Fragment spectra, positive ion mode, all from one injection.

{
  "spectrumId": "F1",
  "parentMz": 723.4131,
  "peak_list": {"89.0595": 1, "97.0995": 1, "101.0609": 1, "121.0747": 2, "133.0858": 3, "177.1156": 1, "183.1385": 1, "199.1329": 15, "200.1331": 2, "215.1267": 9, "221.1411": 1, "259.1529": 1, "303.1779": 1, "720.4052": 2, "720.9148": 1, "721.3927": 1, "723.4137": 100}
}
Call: Best ion formula, uncertain: C35H63O15+. A better scan would help confirm this. Confidence 0.66. Retention 293 s.
Annotated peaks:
- 89.0595 C4H9O2+
- 133.0858 C6H13O3+
- 183.1385 C11H19O2+
- 199.1329 C11H19O3+
- 215.1267 C11H19O4+
- 259.1529 C13H23O5+
- 723.4137 C35H63O15+ precursor

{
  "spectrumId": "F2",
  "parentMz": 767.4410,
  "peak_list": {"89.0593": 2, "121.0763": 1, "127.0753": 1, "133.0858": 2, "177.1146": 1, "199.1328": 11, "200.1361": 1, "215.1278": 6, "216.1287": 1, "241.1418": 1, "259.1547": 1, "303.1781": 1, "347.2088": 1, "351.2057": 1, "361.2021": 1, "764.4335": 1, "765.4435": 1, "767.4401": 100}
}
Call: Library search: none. No formula scored well. Fragments with one fitting formula: 133.0858 C6H13O3+, 127.0753 C7H11O2+, 121.0763 C7H9N2+, 89.0593 C4H9O2+. Retention 295 s.

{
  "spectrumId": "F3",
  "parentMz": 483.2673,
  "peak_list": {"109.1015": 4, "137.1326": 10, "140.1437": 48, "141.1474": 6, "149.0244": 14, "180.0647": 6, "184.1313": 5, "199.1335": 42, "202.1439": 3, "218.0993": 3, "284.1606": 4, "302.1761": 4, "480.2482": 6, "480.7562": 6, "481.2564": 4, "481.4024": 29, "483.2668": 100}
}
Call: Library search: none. No formula scored well. Fragments with one fitting formula: 140.1437 C9H18N+, 137.1326 C10H17+, 109.1015 C8H13+. Retention 301 s.

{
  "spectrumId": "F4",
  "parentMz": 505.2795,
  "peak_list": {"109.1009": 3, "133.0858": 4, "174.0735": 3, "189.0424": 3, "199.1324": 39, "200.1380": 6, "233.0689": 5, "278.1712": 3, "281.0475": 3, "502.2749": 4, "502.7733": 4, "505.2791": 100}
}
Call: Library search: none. No formula scored well. Fragments with one fitting formula: 133.0858 C6H13O3+, 109.1009 C8H13+. Retention 302 s.

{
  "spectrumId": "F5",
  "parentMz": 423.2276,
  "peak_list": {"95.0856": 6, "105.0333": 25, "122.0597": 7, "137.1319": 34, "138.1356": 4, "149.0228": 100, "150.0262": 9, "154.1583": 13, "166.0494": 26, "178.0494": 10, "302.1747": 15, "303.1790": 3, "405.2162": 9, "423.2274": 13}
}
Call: Ion C25H31N2O4+, likely [M+H]+ of C25H30N2O4; structure open. Class: Benzene and substituted derivatives. Confidence 0.90. Retention 311 s.
Annotated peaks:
- 95.0856 C7H11+
- 105.0333 C7H5O+
- 122.0597 C7H8NO+
- 137.1319 C10H17+
- 149.0228 C8H5O3+
- 154.1583 C10H20N+
- 166.0494 C8H8NO3+
- 178.0494 C9H8NO3+
- 302.1747 C18H24NO3+
- 405.2162 C25H29N2O3+
- 423.2274 C25H31N2O4+ precursor

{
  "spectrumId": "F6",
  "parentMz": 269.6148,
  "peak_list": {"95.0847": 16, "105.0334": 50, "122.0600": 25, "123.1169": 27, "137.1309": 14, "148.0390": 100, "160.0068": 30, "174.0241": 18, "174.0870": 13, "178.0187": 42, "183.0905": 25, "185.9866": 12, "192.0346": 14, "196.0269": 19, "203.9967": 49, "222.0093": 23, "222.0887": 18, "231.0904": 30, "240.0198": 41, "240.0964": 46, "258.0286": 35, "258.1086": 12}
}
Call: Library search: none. No formula scored well. Retention 313 s.

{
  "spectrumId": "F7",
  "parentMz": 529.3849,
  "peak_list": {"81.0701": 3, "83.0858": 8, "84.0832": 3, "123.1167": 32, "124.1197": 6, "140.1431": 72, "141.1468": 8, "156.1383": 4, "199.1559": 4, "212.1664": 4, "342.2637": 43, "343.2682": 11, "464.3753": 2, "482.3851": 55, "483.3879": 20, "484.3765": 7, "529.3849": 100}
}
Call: Best ion formula, uncertain: C28H53N2O7+. Confidence 0.58. Retention 320 s.
Annotated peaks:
- 81.0701 C6H9+
- 83.0858 C6H11+
- 123.1167 C9H15+
- 140.1431 C9H18N+
- 156.1383 C9H18NO+
- 342.2637 C19H36NO4+
- 529.3849 C28H53N2O7+ precursor

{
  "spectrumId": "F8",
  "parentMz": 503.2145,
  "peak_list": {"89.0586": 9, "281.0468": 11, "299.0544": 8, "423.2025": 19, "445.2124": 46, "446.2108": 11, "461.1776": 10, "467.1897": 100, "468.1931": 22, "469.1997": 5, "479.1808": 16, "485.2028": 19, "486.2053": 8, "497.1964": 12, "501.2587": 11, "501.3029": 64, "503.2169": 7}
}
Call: The ion is C27H32N2NaO6+. This ion alone may not settle the call. Retention 323 s.

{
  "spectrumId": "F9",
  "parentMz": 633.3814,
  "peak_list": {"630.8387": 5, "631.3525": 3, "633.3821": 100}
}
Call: Best ion formula, uncertain: C40H49N4O3+. A better scan would help confirm this. Retention 328 s.

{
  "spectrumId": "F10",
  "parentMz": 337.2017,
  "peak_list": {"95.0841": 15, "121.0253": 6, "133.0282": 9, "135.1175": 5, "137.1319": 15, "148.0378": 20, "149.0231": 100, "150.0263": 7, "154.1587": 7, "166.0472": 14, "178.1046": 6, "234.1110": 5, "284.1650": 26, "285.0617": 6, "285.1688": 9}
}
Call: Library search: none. Ranked ion formulas (unconfirmed): C19H29O5+, score 0.17. Fragments with one fitting formula: 154.1587 C10H20N+, 137.1319 C10H17+. Retention 332 s.

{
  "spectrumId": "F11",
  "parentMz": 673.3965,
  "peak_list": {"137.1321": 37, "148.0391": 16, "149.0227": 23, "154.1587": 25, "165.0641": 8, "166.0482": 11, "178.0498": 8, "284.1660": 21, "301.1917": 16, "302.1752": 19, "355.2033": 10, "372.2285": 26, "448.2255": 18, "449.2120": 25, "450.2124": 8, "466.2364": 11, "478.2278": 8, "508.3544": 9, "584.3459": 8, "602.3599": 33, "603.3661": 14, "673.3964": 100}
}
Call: Best ion formula, uncertain: C39H53N4O6+. Confidence 0.64. Retention 333 s.
Annotated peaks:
- 137.1321 C10H17+
- 148.0391 C8H6NO2+
- 149.0227 C8H5O3+
- 154.1587 C10H20N+
- 166.0482 C6H6N4O2+•
- 178.0498 C9H8NO3+
- 301.1917 C18H25N2O2+
- 302.1752 C18H24NO3+
- 355.2033 C24H25N3+•
- 372.2285 C21H30N3O3+
- 448.2255 C28H32O5+•
- 466.2364 C31H32NO3+
- 584.3459 C36H46N3O4+
- 673.3964 C39H53N4O6+ precursor

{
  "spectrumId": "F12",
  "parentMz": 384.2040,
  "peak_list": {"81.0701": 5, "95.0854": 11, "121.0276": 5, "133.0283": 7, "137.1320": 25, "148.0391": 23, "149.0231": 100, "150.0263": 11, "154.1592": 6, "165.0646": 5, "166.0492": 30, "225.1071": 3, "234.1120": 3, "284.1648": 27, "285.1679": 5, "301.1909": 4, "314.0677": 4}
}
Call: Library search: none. No formula scored well. Fragments with one fitting formula: 154.1592 C10H20N+, 137.1320 C10H17+, 95.0854 C7H11+, 81.0701 C6H9+. Retention 338 s.

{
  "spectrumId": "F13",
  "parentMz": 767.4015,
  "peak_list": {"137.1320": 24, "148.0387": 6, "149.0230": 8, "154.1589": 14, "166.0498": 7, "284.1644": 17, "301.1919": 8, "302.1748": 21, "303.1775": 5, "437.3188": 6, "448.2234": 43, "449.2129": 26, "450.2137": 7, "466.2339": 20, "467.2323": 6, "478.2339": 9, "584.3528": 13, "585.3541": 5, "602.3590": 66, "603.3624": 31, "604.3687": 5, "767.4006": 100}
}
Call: Ion C44H55N4O8+, likely [M+H]+ of C44H54N4O8; structure open. Confidence 0.81. Retention 339 s.
Annotated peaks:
- 137.1320 C10H17+
- 148.0387 C8H6NO2+
- 149.0230 C8H5O3+
- 154.1589 C10H20N+
- 166.0498 C8H8NO3+
- 284.1644 C18H22NO2+
- 302.1748 C18H24NO3+
- 437.3188 C33H41+
- 448.2234 C26H30N3O4+
- 466.2339 C26H32N3O5+
- 467.2323 C30H31N2O3+
- 478.2339 C27H32N3O5+
- 584.3528 C41H46NO2+
- 602.3590 C36H48N3O5+
- 767.4006 C44H55N4O8+ precursor

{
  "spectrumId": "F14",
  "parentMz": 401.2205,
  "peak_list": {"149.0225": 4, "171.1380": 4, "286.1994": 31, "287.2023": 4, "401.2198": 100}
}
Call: The ion is C24H30N2NaO2+. This ion alone may not settle the call. Retention 342 s.

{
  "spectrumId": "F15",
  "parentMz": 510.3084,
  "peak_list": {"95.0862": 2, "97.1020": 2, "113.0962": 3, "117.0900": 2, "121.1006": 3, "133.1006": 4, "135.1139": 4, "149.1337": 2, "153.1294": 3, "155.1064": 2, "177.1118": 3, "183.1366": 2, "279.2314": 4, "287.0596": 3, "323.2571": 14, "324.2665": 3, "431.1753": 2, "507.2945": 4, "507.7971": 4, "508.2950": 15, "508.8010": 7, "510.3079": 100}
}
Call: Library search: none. No formula scored well. Fragments with one fitting formula: 155.1064 C9H15O2+, 133.1006 C10H13+, 121.1006 C9H13+, 113.0962 C7H13O+. Retention 348 s.

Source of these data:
Source given for the study: Marine Sediment
MS platform: impact
Method: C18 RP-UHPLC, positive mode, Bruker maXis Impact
Material: marine reef sediment
Extract: 50% methanol
Project: SEED Sediment Samples Dec 2018
